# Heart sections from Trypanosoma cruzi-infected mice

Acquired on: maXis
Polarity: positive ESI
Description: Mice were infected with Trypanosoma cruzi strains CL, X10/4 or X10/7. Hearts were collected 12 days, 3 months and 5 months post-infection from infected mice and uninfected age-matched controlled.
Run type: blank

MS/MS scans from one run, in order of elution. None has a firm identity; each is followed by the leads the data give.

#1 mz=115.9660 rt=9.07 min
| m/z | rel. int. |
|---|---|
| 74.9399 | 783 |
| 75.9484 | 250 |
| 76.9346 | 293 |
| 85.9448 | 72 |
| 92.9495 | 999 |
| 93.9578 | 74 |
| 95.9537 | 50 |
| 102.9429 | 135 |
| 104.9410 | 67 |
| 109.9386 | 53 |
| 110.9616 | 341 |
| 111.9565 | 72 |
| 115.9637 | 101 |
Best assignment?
Likely inorganic or metal-containing ion. (p = 0.80)

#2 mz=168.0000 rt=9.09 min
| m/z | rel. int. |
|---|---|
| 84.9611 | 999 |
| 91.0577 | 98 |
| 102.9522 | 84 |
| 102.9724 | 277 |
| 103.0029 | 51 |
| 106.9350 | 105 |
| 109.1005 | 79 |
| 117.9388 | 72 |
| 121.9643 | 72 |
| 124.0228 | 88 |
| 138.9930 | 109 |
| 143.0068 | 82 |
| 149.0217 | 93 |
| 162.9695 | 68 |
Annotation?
Likely inorganic or metal-containing ion. (p = 0.80)

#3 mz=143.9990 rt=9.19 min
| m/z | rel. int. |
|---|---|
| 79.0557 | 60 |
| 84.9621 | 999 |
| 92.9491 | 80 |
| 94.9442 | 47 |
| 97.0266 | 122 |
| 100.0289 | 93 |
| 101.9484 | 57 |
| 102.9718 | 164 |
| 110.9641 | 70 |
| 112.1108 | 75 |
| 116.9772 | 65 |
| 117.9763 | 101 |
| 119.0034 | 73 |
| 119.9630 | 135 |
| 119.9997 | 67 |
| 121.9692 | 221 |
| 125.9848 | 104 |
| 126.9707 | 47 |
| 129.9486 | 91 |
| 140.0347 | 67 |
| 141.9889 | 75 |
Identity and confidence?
Likely inorganic or metal-containing ion. A better scan would help confirm this. (p = 0.78)

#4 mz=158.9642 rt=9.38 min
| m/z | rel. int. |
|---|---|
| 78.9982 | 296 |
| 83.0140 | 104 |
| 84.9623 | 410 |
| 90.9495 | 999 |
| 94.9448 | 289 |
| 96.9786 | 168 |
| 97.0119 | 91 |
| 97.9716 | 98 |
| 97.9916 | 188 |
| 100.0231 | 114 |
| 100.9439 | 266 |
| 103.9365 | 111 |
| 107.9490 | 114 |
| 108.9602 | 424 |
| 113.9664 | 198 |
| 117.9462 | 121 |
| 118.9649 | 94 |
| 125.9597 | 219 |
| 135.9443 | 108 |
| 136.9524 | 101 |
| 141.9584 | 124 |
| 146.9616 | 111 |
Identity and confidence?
Likely inorganic or metal-containing ion. A better scan would help confirm this. (p = 0.75)

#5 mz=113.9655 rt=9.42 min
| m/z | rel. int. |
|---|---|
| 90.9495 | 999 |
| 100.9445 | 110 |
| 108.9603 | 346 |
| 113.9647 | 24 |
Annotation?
Probably not a sample metabolite as such: iron adduct ion, FeC2H4NO+. (p = 0.96)

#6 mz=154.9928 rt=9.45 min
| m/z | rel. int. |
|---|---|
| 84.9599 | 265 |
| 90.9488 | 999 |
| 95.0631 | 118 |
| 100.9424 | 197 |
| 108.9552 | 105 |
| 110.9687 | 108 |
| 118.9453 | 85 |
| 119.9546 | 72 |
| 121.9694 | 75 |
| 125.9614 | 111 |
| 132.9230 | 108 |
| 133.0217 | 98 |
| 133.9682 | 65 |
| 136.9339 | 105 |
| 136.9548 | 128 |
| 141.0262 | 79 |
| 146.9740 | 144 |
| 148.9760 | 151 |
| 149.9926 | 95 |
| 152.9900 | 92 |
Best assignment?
Likely inorganic or metal-containing ion. A better scan would help confirm this. (p = 0.73)

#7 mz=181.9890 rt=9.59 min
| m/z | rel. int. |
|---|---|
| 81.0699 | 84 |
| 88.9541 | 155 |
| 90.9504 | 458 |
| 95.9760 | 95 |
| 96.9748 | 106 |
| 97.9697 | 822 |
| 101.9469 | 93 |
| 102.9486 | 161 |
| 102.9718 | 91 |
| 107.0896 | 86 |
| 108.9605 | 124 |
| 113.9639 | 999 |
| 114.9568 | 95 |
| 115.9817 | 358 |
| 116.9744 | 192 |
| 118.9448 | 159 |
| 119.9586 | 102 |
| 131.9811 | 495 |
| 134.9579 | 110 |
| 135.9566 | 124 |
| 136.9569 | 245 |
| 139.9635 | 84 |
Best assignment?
Likely inorganic or metal-containing ion. A better scan would help confirm this. (p = 0.78)

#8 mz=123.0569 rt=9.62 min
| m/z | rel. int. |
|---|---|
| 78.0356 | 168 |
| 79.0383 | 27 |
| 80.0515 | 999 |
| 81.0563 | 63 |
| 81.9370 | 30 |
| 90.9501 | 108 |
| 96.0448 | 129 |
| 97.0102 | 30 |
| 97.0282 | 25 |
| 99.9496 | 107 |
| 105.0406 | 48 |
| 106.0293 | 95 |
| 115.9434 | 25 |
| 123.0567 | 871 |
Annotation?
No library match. Formula: undetermined. Mass differences fit HNCO to 80.0515, CH3NO to 78.0356.

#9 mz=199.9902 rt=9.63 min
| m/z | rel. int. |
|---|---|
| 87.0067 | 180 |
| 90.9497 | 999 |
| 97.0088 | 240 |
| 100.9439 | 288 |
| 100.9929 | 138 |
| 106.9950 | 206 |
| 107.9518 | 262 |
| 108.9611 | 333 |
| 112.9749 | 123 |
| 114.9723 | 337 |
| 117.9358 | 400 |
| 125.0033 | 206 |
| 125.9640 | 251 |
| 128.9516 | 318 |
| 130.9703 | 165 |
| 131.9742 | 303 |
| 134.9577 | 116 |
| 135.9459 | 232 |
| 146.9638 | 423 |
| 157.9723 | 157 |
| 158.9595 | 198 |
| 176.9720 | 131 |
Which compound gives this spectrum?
Likely inorganic or metal-containing ion. A better scan would help confirm this. (p = 0.78)

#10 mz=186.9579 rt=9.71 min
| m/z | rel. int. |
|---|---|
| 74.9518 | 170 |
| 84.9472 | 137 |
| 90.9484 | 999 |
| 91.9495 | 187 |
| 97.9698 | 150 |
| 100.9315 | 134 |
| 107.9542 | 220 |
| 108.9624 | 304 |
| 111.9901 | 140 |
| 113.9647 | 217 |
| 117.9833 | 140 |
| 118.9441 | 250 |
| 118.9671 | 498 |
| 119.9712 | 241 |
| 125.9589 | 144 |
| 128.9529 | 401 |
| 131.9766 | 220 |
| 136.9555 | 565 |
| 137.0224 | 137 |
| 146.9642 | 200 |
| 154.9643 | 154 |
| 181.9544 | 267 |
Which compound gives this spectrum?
Likely inorganic or metal-containing ion. A better scan would help confirm this. (p = 0.78)

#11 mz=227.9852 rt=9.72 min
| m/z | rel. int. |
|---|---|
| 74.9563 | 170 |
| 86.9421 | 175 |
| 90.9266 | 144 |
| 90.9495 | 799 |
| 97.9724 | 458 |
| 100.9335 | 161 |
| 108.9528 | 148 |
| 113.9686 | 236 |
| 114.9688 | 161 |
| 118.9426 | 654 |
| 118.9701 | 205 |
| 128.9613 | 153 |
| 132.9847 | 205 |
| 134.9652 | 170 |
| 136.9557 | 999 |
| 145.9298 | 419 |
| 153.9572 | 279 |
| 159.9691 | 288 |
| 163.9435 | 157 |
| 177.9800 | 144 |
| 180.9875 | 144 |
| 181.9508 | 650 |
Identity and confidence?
Likely inorganic or metal-containing ion. A better scan would help confirm this. (p = 0.76)

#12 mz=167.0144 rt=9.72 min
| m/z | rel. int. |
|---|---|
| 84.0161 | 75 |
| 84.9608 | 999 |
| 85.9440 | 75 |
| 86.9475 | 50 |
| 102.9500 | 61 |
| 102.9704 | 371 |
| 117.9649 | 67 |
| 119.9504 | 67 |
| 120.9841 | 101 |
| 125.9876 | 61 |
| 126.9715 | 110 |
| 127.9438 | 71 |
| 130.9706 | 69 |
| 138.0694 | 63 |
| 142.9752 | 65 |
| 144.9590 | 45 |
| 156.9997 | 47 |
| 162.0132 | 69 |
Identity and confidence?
Likely inorganic or metal-containing ion. A better scan would help confirm this. (p = 0.71)

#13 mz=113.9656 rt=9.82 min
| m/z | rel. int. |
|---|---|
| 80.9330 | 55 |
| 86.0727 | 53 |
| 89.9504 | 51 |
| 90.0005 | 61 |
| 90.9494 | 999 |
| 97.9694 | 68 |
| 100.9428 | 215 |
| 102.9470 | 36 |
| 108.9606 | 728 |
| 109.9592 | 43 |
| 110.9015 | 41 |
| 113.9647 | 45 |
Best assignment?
Probably not a sample metabolite as such: iron adduct ion, FeC2H4NO+. (p = 0.96)

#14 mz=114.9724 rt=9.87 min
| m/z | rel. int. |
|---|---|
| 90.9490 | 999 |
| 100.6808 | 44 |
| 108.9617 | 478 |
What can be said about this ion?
Likely inorganic or metal-containing ion. A better scan would help confirm this. (p = 0.77)

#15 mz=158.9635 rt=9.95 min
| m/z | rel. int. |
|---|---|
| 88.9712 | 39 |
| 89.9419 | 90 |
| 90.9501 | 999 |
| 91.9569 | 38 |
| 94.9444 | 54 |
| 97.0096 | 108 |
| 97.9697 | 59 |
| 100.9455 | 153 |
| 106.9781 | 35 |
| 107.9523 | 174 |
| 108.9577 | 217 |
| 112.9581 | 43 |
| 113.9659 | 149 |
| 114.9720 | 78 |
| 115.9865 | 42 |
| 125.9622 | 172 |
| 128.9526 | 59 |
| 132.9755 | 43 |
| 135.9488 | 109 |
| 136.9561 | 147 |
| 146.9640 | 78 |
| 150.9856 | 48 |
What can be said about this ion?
Likely inorganic or metal-containing ion. (p = 0.80)

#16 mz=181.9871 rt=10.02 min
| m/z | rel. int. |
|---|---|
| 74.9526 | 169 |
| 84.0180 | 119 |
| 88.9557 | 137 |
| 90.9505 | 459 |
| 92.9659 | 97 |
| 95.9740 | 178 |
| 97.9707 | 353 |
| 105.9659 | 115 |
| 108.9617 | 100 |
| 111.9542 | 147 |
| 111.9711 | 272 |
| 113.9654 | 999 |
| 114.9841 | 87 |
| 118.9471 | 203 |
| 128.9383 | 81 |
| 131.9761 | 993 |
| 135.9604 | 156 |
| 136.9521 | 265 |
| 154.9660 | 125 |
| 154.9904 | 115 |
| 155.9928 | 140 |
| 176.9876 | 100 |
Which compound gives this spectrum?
Likely inorganic or metal-containing ion. (p = 0.80)

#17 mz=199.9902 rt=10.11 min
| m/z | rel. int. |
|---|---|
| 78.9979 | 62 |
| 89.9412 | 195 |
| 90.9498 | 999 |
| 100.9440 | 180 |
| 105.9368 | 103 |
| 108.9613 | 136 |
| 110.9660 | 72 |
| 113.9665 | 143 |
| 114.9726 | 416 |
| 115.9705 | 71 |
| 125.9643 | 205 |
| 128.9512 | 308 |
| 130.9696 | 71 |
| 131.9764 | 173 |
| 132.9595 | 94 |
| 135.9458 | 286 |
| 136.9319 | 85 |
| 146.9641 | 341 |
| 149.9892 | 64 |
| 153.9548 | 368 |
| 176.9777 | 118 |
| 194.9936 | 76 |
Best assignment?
Likely inorganic or metal-containing ion. (p = 0.80)

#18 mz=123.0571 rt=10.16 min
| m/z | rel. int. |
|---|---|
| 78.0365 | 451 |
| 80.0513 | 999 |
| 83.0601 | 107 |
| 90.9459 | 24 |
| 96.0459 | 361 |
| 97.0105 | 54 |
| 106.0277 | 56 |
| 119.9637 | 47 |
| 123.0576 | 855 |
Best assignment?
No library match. Formula: undetermined. Mass differences fit HCN to 96.0459, HNCO to 80.0513, CH3NO to 78.0365.

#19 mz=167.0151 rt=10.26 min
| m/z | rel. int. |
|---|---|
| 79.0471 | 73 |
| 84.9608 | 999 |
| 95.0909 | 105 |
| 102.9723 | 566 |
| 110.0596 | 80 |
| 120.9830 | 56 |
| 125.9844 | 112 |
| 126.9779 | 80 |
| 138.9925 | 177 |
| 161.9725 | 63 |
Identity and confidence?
Likely inorganic or metal-containing ion. (p = 0.80)

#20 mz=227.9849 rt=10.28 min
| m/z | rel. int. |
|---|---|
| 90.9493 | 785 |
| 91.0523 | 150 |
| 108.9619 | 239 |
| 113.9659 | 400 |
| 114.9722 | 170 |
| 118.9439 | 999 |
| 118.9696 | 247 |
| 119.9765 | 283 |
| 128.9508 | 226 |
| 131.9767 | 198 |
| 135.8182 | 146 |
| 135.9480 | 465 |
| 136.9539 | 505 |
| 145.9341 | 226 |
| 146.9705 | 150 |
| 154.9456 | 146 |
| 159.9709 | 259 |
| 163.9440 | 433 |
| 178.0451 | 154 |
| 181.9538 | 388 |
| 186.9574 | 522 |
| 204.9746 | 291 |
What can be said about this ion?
Likely inorganic or metal-containing ion. A better scan would help confirm this. (p = 0.68)

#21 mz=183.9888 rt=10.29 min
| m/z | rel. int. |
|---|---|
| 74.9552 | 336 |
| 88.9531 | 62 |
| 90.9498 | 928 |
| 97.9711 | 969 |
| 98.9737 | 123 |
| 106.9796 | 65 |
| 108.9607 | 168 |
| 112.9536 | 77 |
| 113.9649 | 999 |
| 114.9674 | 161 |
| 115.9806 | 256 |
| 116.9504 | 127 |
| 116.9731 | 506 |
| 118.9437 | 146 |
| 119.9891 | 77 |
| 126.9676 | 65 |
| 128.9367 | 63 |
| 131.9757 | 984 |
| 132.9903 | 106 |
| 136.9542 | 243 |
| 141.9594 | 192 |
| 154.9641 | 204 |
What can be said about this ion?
Likely inorganic or metal-containing ion. (p = 0.80)

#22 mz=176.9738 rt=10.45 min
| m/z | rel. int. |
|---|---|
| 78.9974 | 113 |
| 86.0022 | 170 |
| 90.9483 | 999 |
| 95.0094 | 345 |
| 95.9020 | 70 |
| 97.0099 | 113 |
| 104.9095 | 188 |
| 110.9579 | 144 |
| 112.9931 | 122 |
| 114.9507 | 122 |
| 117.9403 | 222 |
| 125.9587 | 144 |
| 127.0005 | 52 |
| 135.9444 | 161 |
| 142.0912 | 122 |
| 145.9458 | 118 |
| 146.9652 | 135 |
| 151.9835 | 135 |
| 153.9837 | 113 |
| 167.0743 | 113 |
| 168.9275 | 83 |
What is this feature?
Likely inorganic or metal-containing ion. A better scan would help confirm this. (p = 0.77)

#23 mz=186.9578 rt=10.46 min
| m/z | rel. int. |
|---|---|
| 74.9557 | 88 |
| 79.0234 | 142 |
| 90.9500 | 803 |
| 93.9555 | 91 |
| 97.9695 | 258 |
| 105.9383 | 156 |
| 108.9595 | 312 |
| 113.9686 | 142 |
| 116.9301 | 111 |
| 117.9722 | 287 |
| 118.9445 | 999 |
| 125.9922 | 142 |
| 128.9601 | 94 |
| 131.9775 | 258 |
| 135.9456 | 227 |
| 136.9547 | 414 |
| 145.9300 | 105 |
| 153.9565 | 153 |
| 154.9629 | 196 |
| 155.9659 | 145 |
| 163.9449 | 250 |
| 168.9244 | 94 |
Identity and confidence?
Likely inorganic or metal-containing ion. (p = 0.80)

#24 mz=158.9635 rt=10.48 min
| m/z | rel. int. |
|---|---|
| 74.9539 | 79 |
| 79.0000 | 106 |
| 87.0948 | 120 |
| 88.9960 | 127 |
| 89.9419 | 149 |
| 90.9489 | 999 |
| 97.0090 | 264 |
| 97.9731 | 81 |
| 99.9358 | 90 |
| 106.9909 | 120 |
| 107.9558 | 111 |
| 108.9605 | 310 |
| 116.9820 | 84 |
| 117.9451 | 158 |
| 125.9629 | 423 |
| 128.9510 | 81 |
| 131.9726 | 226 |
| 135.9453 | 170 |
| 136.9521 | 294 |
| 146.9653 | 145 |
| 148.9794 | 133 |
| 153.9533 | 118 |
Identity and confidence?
Likely inorganic or metal-containing ion. (p = 0.80)
